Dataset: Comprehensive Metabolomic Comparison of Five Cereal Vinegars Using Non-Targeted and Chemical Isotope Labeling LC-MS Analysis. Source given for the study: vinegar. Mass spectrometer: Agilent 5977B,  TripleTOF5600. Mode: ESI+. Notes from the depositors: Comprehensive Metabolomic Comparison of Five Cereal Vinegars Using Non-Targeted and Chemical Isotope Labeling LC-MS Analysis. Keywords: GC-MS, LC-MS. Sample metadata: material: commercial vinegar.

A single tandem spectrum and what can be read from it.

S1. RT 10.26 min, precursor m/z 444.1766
84.0456|6.68
85.0415|8.95
86.0960|24.77 C5H12N+
107.0516|10.05
130.0465|8.30
136.0759|60.69 C8H10NO+
146.0552|11.73
160.0782|9.21
163.0911|6.20
188.0649|14.98
218.0977|16.13 C16H12N+
227.1631|14.64
233.0868|14.82
251.1029|100.00 C12H15N2O4+
331.1864|17.66
398.1709|19.37 C21H24N3O5+
444.1756|51.17 precursor
Annotation?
Best ion formula, uncertain: C22H26N3O7+. (p = 0.88).
Ranked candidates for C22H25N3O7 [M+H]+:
- Asp-Tyr-Phe, NC(CC(=O)O)C(=O)NC(Cc1ccc(O)cc1)C(=O)NC(Cc1ccccc1)C(=O)O 0.36
- Tyr-Asp-Phe, NC(Cc1ccc(O)cc1)C(=O)NC(CC(=O)O)C(=O)NC(Cc1ccccc1)C(=O)O 0.20
- Tyr-Phe-Asp, NC(Cc1ccc(O)cc1)C(=O)NC(Cc1ccccc1)C(=O)NC(CC(=O)O)C(=O)O 0.07
- not listed 0.37
